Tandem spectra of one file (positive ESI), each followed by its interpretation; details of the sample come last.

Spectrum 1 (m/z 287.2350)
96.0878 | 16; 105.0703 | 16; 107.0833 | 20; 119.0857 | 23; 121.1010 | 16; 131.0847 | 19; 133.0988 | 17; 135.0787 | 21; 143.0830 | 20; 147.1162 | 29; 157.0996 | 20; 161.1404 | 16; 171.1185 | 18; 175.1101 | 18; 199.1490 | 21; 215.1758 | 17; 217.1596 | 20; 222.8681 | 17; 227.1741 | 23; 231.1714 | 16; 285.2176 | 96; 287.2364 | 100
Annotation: Tentative composition C20H31O+. Some main peaks are unassigned, so the spectrum may be mixed. RT 10.1 min.

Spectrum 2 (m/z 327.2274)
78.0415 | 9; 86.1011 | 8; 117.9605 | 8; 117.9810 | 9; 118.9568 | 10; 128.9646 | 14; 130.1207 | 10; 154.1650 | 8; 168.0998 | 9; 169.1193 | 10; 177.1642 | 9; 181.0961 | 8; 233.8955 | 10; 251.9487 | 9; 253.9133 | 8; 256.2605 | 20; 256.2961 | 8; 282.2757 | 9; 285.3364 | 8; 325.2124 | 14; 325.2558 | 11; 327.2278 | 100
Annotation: Tentative composition C20H32NaO2+. This ion alone may not settle the call. RT 10.1 min.

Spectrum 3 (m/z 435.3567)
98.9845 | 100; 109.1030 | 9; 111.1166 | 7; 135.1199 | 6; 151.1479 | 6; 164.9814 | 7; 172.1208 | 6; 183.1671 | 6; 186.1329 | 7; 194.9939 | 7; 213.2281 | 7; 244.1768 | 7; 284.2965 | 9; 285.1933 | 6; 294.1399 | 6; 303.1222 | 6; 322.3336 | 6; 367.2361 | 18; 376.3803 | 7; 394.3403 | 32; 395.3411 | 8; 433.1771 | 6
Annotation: Tentatively Tris(2-ethylhexyl)phosphate, CCCCC(CC)COP(=O)(OCC(CC)CCCC)OCC(CC)CCCC (C24H51O4P, [M+H]+). (p = 0.61). RT 10.1 min.
Structure candidates for C24H51O4P [M+H]+, most likely first: 61% Tris(2-ethylhexyl)phosphate, CCCCC(CC)COP(=O)(OCC(CC)CCCC)OCC(CC)CCCC | 39% none of these
Annotated peaks: 98.9845: H4O4P+ | 109.1030: C8H13+ | 111.1166: C8H15+ | 151.1479: C11H19+

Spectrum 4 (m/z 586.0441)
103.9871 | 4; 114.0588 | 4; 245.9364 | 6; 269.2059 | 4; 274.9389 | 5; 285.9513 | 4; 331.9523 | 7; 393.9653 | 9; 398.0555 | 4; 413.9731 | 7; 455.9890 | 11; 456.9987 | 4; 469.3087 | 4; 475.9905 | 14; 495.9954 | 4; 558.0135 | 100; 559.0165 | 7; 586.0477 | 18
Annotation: Formula candidates: C15H23N3NaO16P2+ 0.12. Neutral losses: C2H4 to 558.0135. RT 10.1 min.

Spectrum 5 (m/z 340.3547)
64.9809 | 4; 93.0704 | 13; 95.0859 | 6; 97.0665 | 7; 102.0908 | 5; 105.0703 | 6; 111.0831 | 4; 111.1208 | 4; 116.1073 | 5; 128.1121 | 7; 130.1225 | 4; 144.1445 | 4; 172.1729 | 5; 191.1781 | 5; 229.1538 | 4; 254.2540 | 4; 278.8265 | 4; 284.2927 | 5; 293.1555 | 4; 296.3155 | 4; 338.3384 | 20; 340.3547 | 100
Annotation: Formula candidates: C22H46NO+ 0.35. Neutral losses: C4H8 to 284.2927. Small ions: 97.0665 C6H9O+. RT 10.2 min.

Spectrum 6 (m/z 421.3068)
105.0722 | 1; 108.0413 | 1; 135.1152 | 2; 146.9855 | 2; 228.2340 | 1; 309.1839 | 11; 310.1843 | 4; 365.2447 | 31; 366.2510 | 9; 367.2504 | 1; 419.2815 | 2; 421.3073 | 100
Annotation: Formula candidates: C24H41N2O4+ 0.27. Neutral losses: C4H8 to 365.2447. RT 10.2 min.

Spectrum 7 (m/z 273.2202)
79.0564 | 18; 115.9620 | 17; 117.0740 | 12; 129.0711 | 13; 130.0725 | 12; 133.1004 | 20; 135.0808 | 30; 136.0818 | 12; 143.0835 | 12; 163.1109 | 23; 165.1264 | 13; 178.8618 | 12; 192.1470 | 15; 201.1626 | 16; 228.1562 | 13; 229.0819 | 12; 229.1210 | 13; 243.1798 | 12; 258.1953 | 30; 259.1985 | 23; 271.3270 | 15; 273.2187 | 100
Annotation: Tentative composition C19H29O+. Some main peaks are unassigned, so the spectrum may be mixed. RT 10.4 min.

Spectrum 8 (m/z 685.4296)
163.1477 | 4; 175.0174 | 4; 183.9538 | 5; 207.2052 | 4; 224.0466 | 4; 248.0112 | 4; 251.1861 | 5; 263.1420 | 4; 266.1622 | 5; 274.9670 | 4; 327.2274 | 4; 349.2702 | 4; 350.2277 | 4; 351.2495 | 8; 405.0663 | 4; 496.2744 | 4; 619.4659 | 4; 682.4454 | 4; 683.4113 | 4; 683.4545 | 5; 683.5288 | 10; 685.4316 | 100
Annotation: Ion formula C42H63NaO4P+; adduct and structure open. This ion alone may not settle the call. RT 10.5 min.

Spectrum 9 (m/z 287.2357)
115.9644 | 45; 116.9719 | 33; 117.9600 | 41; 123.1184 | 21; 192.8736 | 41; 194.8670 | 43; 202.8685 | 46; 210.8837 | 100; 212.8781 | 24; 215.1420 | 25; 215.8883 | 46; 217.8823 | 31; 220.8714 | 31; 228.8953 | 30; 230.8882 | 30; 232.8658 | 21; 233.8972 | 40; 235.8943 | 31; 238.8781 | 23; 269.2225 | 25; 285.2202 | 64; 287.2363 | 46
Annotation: Tentative composition C20H31O+. This scan alone may not settle the call. Some main peaks are unassigned, so the spectrum may be mixed. RT 10.5 min.

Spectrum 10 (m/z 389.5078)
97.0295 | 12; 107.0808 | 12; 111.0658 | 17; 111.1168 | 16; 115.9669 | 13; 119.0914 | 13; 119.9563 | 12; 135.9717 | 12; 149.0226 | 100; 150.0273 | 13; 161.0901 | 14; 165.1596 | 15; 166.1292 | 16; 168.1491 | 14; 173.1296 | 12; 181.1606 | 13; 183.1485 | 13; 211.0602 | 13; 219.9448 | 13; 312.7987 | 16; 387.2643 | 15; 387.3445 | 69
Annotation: Small ions: 111.1168 C8H15+. RT 10.5 min.

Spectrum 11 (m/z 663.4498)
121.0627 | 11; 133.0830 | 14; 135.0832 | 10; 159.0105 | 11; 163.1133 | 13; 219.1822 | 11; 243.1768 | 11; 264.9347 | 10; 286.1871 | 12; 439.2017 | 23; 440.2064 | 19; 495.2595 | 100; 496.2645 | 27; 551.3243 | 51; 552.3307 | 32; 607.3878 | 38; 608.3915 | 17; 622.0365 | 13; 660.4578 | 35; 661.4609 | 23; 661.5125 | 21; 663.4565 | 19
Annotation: C42H64O4P+; most likely C42H63O4P as [M+H]+. No structure assigned. Some main peaks are unassigned, so the spectrum may be mixed. RT 10.6 min.

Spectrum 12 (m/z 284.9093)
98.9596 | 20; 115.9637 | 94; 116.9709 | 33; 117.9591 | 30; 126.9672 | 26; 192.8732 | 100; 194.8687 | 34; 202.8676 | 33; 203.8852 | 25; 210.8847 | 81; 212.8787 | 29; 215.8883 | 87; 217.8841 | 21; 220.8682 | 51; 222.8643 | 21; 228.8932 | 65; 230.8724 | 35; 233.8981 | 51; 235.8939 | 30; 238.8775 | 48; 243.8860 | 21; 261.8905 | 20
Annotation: Likely inorganic or metal-containing ion. (p = 0.80). RT 10.6 min.

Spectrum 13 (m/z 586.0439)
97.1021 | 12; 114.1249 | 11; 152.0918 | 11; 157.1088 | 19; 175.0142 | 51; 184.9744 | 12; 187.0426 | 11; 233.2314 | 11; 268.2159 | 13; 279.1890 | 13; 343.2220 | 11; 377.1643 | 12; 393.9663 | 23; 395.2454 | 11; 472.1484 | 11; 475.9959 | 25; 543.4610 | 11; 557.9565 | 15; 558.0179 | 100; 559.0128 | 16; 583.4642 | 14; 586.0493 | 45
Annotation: Neutral losses: C2H4 to 558.0179. Small ions: 97.1021 C7H13+. RT 10.7 min.

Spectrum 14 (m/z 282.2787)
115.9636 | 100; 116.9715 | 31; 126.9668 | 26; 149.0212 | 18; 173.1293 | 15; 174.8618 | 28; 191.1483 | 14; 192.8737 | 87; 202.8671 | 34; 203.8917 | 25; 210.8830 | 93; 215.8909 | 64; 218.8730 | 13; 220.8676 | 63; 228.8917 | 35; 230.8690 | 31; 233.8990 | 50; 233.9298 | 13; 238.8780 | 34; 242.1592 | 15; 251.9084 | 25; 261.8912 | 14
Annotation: Tentative composition C18H36NO+. Some main peaks are unassigned, so the spectrum may be mixed. RT 10.7 min.

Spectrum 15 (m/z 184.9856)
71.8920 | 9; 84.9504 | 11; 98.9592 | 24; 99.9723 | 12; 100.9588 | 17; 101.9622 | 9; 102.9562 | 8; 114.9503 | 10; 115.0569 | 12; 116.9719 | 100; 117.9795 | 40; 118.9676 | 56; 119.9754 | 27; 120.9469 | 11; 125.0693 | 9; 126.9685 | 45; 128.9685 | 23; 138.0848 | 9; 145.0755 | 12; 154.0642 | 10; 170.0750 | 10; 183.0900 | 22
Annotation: Likely inorganic or metal-containing ion. (p = 0.80). RT 10.8 min.

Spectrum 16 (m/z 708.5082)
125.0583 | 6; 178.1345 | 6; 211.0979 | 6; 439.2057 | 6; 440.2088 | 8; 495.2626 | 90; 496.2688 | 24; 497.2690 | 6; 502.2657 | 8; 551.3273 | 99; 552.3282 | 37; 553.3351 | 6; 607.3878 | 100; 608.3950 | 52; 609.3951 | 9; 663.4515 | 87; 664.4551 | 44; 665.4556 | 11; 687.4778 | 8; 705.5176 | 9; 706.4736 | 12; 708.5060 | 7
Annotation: Formula candidates: C40H70NO9+ 0.13. Neutral losses: C2H7N to 663.4515. RT 11.1 min.

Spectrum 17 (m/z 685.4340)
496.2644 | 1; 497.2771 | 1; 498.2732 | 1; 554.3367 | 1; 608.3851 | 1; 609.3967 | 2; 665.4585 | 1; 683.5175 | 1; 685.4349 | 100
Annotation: Tentative composition C42H63NaO4P+. This ion alone may not settle the call. RT 11.1 min.

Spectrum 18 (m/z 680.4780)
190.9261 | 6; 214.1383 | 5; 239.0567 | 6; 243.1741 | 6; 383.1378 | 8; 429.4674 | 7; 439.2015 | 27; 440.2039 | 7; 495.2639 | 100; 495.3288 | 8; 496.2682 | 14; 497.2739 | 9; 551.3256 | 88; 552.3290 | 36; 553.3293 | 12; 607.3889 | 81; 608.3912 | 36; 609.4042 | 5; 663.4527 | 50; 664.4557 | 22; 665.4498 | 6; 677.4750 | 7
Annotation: Tentative composition C42H67NO4P+. (p = 0.86). RT 11.1 min.
Annotated peaks: 243.1741: C17H23O+ | 383.1378: C22H24O4P+ | 439.2015: C26H32O4P+ | 495.2639: C30H40O4P+ (loss of C12H27N) | 551.3256: C34H48O4P+ (loss of C8H19N) | 607.3889: C38H56O4P+ (loss of C4H11N) | 609.4042: C38H58O4P+ (loss of C4H9N) | 663.4527: C42H64O4P+ (loss of NH3)

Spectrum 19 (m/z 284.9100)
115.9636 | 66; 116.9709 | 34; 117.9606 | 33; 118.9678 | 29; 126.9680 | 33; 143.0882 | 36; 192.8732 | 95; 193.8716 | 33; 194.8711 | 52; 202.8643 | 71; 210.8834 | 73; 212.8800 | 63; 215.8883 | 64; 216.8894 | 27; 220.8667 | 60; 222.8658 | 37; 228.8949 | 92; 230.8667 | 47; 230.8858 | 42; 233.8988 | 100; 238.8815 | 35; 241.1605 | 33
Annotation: Likely inorganic or metal-containing ion. (p = 0.80). RT 11.2 min.

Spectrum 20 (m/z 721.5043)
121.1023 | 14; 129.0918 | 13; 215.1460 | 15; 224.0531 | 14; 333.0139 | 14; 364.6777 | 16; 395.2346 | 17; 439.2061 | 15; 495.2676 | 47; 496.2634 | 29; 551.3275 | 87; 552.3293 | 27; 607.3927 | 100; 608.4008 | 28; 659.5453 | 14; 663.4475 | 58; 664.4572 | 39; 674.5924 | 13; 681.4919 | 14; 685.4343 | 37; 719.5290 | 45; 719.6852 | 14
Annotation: Tentative composition C44H70N2O4P+. This ion alone may not settle the call. (p = 0.67). RT 11.4 min.
Annotated peaks: 121.1023: C9H13+ | 439.2061: C26H32O4P+ | 495.2676: C30H40O4P+ | 496.2634: C29H39NO4P+ | 551.3275: C34H48O4P+ (loss of C10H22N2) | 607.3927: C38H56O4P+ (loss of C6H14N2) | 663.4475: C42H64O4P+ (loss of C2H6N2) | 664.4572: C41H63NO4P+ (loss of C3H7N)

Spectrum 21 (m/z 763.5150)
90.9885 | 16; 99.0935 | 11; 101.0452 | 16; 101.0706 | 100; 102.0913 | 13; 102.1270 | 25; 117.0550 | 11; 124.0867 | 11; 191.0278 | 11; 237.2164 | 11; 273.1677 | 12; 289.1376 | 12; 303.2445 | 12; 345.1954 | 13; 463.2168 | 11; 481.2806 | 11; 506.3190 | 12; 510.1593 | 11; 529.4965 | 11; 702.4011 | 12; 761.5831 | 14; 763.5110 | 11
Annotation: Small ions: 102.1270 C6H16N+, 101.0706 C4H9N2O+, 99.0935 C5H11N2+. RT 11.5 min.

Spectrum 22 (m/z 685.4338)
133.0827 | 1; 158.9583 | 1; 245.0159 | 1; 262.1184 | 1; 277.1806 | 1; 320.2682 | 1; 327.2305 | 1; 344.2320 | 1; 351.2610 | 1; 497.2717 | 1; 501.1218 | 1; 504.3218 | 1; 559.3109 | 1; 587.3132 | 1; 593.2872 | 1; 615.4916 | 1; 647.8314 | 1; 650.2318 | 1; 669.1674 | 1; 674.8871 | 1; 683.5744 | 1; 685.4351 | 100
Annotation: Ion formula C42H63NaO4P+; adduct and structure open. This ion alone may not settle the call. RT 11.6 min.

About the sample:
Mass spectrometer: maXis
Sample metadata: run type: blank
Data set: Cave Bacteria Metabolic Profiling
